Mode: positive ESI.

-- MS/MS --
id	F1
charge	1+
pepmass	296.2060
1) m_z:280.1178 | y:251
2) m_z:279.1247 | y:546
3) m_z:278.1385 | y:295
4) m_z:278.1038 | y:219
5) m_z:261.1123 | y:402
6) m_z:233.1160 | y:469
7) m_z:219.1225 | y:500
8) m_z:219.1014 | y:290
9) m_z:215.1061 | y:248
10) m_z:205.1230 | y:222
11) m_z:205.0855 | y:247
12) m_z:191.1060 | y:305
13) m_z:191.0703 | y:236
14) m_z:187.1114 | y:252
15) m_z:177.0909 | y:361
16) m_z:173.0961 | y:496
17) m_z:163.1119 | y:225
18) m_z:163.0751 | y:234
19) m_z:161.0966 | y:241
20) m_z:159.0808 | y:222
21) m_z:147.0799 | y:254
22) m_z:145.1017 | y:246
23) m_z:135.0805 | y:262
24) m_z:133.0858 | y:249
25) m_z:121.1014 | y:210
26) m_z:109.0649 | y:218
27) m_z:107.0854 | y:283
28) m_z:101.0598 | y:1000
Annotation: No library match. No formula scored well. Fragments with one fitting formula: 121.1014 C9H13+, 107.0854 C8H11+. RT = 245 s

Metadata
Source given for the study: environmental samples
Instrument: Q Exactive
Preparation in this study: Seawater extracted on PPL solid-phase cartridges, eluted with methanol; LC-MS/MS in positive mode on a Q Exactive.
Extract: PPL solid-phase extraction
Method: positive mode
Material: seawater dissolved organic matter
Dataset: Marine DOM Hawaii K-Bay Survey
Keywords: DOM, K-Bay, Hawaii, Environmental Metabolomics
